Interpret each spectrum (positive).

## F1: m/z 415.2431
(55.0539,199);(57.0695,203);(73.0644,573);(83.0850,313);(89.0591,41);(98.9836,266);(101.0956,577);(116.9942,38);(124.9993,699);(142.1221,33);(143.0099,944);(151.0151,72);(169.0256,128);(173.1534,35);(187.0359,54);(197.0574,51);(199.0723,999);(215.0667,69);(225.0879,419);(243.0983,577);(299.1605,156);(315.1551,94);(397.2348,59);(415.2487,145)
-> C18H40O8P+; most likely C18H39O8P as [M+H]+. No structure assigned. Class: Organic phosphoric acids and derivatives. Estimated probability 0.95. Retention time: 14.0 min.
Candidates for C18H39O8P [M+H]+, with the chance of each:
bis(2-butoxyethyl) 2-(3-hydroxybutoxy)ethyl phosphate, CCCCOCCOP(=O)(OCCOCCCC)OCCOCCC(C)O 30%
bis(2-butoxyethyl) 2-(2-hydroxybutoxy)ethyl phosphate, CCCCOCCOP(=O)(OCCOCCCC)OCCOCC(O)CC (in silico) 6%
bis(2-butoxyethyl) 2-(4-hydroxybutoxy)ethyl phosphate, CCCCOCCOP(=O)(OCCOCCCC)OCCOCCCCO 5%
bis(2-butoxyethyl) 2-(1-hydroxybutoxy)ethyl phosphate, CCCCOCCOP(=O)(OCCOCCCC)OCCOC(O)CCC 5%
other 54%
Peaks:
415.2487 = precursor
315.1551 = C12H28O7P+
299.1605 = C12H28O6P+
243.0983 = C8H20O6P+
225.0879 = C8H18O5P+
215.0667 = C6H16O6P+
199.0723 = C6H16O5P+
197.0574 = C6H14O5P+
187.0359 = C4H12O6P+
169.0256 = C4H10O5P+
151.0151 = C4H8O4P+
143.0099 = C2H8O5P+
124.9993 = C2H6O4P+
101.0956 = C6H13O+
98.9836 = H4O4P+
89.0591 = C4H9O2+
83.0850 = C6H11+
73.0644 = C4H9O+
57.0695 = C4H9+
55.0539 = C4H7+

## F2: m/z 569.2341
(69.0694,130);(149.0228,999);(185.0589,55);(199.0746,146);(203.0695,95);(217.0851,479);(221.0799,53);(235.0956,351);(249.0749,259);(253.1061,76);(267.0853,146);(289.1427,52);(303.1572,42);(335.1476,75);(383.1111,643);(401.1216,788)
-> Best ion formula, uncertain: C31H37O10+. Estimated probability 0.64. Retention time: 18.3 min.
Peaks:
401.1216 = C21H21O8+
383.1111 = C21H19O7+
335.1476 = C18H23O6+
303.1572 = C18H23O4+
289.1427 = C17H21O4+
267.0853 = C13H15O6+
253.1061 = C13H17O5+
249.0749 = C13H13O5+
235.0956 = C13H15O4+
221.0799 = C12H13O4+
217.0851 = C13H13O3+
203.0695 = C12H11O3+
199.0746 = C13H11O2+
185.0589 = C12H9O2+
149.0228 = C8H5O3+
69.0694 = C5H9+

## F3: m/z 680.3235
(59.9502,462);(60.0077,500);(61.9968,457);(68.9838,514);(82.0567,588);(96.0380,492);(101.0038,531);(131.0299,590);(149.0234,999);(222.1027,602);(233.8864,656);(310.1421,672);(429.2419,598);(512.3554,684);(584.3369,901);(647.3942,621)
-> Best ion formula, uncertain: C34H50NO13+. This ion alone may not settle the call. Retention time: 17.4 min.

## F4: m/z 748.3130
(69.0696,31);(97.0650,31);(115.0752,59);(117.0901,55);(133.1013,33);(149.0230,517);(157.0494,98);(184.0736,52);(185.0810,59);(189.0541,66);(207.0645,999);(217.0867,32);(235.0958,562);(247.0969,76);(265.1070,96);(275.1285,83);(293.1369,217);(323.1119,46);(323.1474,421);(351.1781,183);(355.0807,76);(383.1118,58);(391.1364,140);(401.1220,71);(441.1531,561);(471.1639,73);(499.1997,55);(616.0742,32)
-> C37H50NO15+; most likely C37H46O15 as [M+NH4]+. No structure assigned. Estimated probability 0.78. Retention time: 18.0 min.
Peaks:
499.1997 = C20H35O14+
471.1639 = C25H27O9+
441.1531 = C24H25O8+
401.1220 = C21H21O8+
391.1364 = C20H23O8+
383.1118 = C21H19O7+
355.0807 = C19H15O7+
351.1781 = C19H27O6+
323.1474 = C17H23O6+
323.1119 = C16H19O7+
293.1369 = C16H21O5+
265.1070 = C14H17O5+
235.0958 = C13H15O4+
207.0645 = C11H11O4+
189.0541 = C11H9O3+
185.0810 = C9H13O4+
157.0494 = C7H9O4+
149.0230 = C8H5O3+
117.0901 = C6H13O2+
115.0752 = C6H11O2+

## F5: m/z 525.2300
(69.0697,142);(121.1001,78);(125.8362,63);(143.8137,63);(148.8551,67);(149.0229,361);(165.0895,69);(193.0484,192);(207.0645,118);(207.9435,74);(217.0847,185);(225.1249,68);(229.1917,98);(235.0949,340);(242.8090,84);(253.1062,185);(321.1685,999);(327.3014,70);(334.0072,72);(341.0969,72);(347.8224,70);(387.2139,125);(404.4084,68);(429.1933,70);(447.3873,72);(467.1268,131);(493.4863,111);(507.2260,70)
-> Best ion formula, uncertain: C26H37O11+. Estimated probability 0.84. Retention time: 14.6 min.
Peaks:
321.1685 = C18H25O5+
253.1062 = C13H17O5+
235.0949 = C13H15O4+
217.0847 = C13H13O3+
207.0645 = C11H11O4+
193.0484 = C10H9O4+
165.0895 = C10H13O2+
149.0229 = C8H5O3+
121.1001 = C9H13+
69.0697 = C5H9+

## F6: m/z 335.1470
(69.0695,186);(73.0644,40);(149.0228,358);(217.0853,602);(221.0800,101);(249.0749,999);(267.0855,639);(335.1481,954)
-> Precursor loses C5H8 to 267.0855. Tentative formulas, best first: C18H23O6+ 0.84. If right, neutral C18H22O6, [M+H]+. If C18H23O6+: fragment formulas: 267.0855 C13H15O6+, 249.0749 C13H13O5+, 221.0800 C12H13O4+, 217.0853 C13H13O3+, 149.0228 C8H5O3+, 73.0644 C4H9O+, 69.0695 C5H9+. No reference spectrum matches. Retention time: 14.1 min.

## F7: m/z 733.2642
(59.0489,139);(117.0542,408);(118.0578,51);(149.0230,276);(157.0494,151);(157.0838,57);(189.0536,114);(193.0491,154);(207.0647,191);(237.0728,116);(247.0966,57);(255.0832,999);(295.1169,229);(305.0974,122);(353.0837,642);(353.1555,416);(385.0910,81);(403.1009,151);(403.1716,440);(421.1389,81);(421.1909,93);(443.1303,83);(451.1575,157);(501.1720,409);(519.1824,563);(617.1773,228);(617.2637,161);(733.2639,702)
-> C34H46NaO16+; most likely C34H46O16 as [M+Na]+. No structure assigned. Estimated probability 0.81. Retention time: 16.8 min.
Peaks:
733.2639 = precursor
519.1824 = C24H32NaO11+
501.1720 = C24H30NaO10+
451.1575 = C22H27O10+
443.1303 = C21H24NaO9+
421.1909 = C15H33O13+
403.1716 = C20H28NaO7+
403.1009 = C20H19O9+
385.0910 = C20H17O8+
353.1555 = C16H26NaO7+
353.0837 = C14H18NaO9+
295.1169 = C15H19O6+
255.0832 = C10H16NaO6+
237.0728 = C10H14NaO5+
207.0647 = C11H11O4+
193.0491 = C10H9O4+
189.0536 = C11H9O3+
157.0838 = C6H14NaO3+
157.0494 = C7H9O4+
149.0230 = C8H5O3+
117.0542 = C5H9O3+
59.0489 = C3H7O+

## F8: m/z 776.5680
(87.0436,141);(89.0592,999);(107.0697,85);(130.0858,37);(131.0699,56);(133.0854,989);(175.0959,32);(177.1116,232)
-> Best ion formula, uncertain: C38H82NO14+. Class: Organooxygen compounds. Estimated probability 0.50. Retention time: 18.8 min.
Candidates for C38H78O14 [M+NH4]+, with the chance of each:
CCCCCCCCCCCCOCCOCCOCCOCCOCCOCCOCCOCCOCCOCCOCCOCCOCCO 42%
other 58%
Peaks:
177.1116 = C8H17O4+
133.0854 = C6H13O3+
131.0699 = C6H11O3+
107.0697 = C4H11O3+
89.0592 = C4H9O2+
87.0436 = C4H7O2+

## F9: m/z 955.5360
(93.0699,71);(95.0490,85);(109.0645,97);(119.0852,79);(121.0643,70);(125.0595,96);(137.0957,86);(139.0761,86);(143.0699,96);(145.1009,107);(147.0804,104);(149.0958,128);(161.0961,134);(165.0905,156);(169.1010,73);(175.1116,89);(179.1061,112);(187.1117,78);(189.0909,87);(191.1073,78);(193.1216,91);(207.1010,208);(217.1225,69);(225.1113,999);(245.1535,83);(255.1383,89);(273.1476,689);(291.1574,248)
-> Low-mass fragments fit 169.1010 C13H13+, 165.0905 C10H13O2+, 149.0958 C10H13O+, 145.1009 C11H13+, 143.0699 C7H11O3+, 137.0957 C9H13O+, 125.0595 C7H9O2+, 121.0643 C8H9O+, 119.0852 C9H11+, 109.0645 C7H9O+, 95.0490 C6H7O+, 93.0699 C7H9+. No formula scored well. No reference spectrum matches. Retention time: 17.9 min.

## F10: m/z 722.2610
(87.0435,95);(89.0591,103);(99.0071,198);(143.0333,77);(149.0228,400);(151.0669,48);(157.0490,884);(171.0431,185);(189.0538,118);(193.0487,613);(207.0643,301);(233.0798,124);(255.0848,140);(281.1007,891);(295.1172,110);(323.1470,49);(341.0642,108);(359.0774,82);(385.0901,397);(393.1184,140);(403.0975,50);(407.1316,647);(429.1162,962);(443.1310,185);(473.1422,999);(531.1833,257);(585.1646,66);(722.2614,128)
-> C34H44NO16+; most likely C34H40O16 as [M+NH4]+. No structure assigned. Estimated probability 0.81. Retention time: 15.0 min.
Peaks:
722.2614 = precursor
531.1833 = C27H31O11+
473.1422 = C24H25O10+
443.1310 = C23H23O9+
429.1162 = C22H21O9+
407.1316 = C20H23O9+
393.1184 = C22H19NO6+•
385.0901 = C20H17O8+
341.0642 = C18H13O7+
323.1470 = C17H23O6+
295.1172 = C15H19O6+
281.1007 = C14H17O6+
255.0848 = C12H15O6+
233.0798 = C13H13O4+
207.0643 = C11H11O4+
193.0487 = C10H9O4+
189.0538 = C11H9O3+
171.0431 = C11H7O2+
157.0490 = C7H9O4+
149.0228 = C8H5O3+
143.0333 = C6H7O4+
99.0071 = C4H3O3+
89.0591 = C4H9O2+
87.0435 = C4H7O2+

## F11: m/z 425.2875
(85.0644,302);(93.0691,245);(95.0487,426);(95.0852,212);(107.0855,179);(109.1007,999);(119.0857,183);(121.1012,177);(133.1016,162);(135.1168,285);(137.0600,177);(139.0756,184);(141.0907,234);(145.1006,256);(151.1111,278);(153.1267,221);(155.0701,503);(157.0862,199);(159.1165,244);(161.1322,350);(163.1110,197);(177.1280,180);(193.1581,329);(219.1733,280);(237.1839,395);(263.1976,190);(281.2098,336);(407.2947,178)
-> C24H41O6+; most likely C24H40O6 as [M+H]+. No structure assigned. Estimated probability 0.89. Retention time: 15.8 min.
Peaks:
281.2098 = C17H29O3+
237.1839 = C15H25O2+
219.1733 = C15H23O+
193.1581 = C13H21O+
163.1110 = C11H15O+
161.1322 = C12H17+
159.1165 = C12H15+
157.0862 = C8H13O3+
155.0701 = C8H11O3+
153.1267 = C10H17O+
151.1111 = C10H15O+
145.1006 = C11H13+
141.0907 = C8H13O2+
139.0756 = C8H11O2+
137.0600 = C8H9O2+
135.1168 = C10H15+
133.1016 = C10H13+
121.1012 = C9H13+
119.0857 = C9H11+
109.1007 = C8H13+
107.0855 = C8H11+
95.0852 = C7H11+
95.0487 = C6H7O+
93.0691 = C7H9+
85.0644 = C5H9O+

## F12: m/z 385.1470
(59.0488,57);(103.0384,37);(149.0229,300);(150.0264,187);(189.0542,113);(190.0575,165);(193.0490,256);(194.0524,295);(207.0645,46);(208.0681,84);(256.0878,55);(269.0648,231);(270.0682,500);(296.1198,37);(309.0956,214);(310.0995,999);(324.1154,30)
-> Ion formula C18H25O9+; adduct and structure open. This scan alone may not settle the call. Some main peaks are unassigned, so the spectrum may be mixed. Retention time: 9.7 min.

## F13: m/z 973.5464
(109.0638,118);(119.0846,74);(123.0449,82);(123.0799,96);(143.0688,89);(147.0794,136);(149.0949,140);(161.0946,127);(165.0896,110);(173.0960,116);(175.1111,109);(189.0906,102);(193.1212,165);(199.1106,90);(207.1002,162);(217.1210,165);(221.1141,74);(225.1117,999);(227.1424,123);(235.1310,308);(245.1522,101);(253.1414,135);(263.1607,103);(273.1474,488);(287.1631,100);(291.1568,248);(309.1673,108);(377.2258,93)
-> Low-mass fragments fit 147.0794 C10H11O+, 123.0799 C8H11O+. No formula scored well. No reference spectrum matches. Retention time: 17.9 min.

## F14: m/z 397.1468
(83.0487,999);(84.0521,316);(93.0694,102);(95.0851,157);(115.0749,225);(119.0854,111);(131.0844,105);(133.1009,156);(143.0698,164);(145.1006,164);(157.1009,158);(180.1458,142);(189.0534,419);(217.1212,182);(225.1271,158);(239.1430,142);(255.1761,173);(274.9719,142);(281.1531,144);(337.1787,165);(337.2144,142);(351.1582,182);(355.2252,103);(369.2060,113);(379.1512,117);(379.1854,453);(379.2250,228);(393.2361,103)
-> Best ion formula, uncertain: C19H25O9+. This ion alone may not settle the call. Estimated probability 0.90. Retention time: 12.5 min.
Peaks:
239.1430 = C17H19O+
225.1271 = C16H17O+
217.1212 = C14H17O2+
189.0534 = C11H9O3+
157.1009 = C12H13+
145.1006 = C11H13+
143.0698 = C7H11O3+
133.1009 = C10H13+
131.0844 = C10H11+
119.0854 = C9H11+
115.0749 = C6H11O2+
95.0851 = C7H11+
93.0694 = C7H9+
83.0487 = C5H7O+

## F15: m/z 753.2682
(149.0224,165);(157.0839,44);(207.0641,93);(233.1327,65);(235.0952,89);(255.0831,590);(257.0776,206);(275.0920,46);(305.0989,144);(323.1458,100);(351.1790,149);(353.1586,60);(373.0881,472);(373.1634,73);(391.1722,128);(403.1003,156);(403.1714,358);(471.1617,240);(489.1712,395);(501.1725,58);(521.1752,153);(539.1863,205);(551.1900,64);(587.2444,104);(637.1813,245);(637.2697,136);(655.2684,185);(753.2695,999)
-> C37H46NaO15+; most likely C37H46O15 as [M+Na]+. No structure assigned. Estimated probability 0.82. Retention time: 18.0 min.
Peaks:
753.2695 = precursor
655.2684 = C33H44NaO12+ (C4H2O3 lost)
587.2444 = C29H40NaO11+
551.1900 = C30H31O10+
539.1863 = C27H32NaO10+
521.1752 = C27H30NaO9+
489.1712 = C23H30NaO10+
471.1617 = C23H28NaO9+
403.1714 = C20H28NaO7+
403.1003 = C20H19O9+
391.1722 = C19H28NaO7+
373.1634 = C21H25O6+
373.0881 = C17H18NaO8+
353.1586 = C18H25O7+
351.1790 = C19H27O6+
323.1458 = C15H24NaO6+
305.0989 = C14H18NaO6+
257.0776 = C13H14NaO4+
255.0831 = C10H16NaO6+
235.0952 = C13H15O4+
207.0641 = C11H11O4+
149.0224 = C8H5O3+

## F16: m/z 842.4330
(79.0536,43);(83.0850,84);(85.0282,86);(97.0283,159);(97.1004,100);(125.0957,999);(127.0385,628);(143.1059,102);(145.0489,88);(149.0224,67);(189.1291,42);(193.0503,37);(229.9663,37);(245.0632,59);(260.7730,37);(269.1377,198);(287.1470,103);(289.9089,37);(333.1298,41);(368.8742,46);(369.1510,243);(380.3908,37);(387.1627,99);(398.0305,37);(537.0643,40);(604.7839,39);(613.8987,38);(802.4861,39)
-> Low-mass fragments fit 149.0224 C8H5O3+, 145.0489 C6H9O4+, 143.1059 C8H15O2+, 127.0385 C6H7O3+, 125.0957 C8H13O+, 97.1004 C7H13+, 97.0283 C5H5O2+, 85.0282 C4H5O2+, 83.0850 C6H11+. No formula scored well. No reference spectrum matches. Retention time: 18.4 min.

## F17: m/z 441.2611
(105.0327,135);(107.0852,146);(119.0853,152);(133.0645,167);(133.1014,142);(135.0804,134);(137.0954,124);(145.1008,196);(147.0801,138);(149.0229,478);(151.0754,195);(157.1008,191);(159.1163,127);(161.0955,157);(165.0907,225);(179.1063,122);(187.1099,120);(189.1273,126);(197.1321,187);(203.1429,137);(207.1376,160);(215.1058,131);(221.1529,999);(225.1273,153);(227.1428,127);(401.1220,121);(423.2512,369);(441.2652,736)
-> Precursor loses H2O to 423.2512. Low-mass fragments fit 165.0907 C10H13O2+, 159.1163 C12H15+, 157.1008 C12H13+, 145.1008 C11H13+, 137.0954 C9H13O+, 135.0804 C9H11O+, 119.0853 C9H11+, 107.0852 C8H11+, 105.0327 C7H5O+. No formula scored well. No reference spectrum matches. Retention time: 15.7 min.

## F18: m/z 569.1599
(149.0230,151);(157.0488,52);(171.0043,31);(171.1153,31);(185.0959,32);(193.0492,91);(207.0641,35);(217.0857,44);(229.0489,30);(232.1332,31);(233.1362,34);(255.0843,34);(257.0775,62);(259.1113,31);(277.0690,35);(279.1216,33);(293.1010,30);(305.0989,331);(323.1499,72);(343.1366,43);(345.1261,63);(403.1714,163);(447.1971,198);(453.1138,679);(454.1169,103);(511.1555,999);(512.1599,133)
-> Best ion formula, uncertain: C27H30NaO12+. Estimated probability 0.67. Retention time: 14.7 min.
Peaks:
511.1555 = C25H28NaO10+ (C2H2O2 lost)
453.1138 = C22H22NaO9+
345.1261 = C26H17O+
343.1366 = C16H23O8+
305.0989 = C14H18NaO6+
257.0775 = C13H14NaO4+
217.0857 = C13H13O3+
193.0492 = C10H9O4+
157.0488 = C7H9O4+
149.0230 = C8H5O3+

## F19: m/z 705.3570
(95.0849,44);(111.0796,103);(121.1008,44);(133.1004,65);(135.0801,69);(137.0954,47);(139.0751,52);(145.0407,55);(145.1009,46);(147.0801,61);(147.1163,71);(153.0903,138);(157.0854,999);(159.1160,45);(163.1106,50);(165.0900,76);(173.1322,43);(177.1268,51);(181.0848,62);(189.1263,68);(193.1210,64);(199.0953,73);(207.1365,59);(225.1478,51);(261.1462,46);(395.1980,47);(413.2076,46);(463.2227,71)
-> Low-mass fragments fit 157.0854 C8H13O3+, 147.1163 C11H15+, 139.0751 C8H11O2+, 135.0801 C9H11O+, 133.1004 C10H13+, 111.0796 C7H11O+. No formula scored well. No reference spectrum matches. Retention time: 18.1 min.

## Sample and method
Source given for the study: environmental samples
Acquired on: LTQ Orbitrap Elite
Extract: solid phase extraction, PPL 200 mg
Material: bulk seawater dissolved organic matter
Study: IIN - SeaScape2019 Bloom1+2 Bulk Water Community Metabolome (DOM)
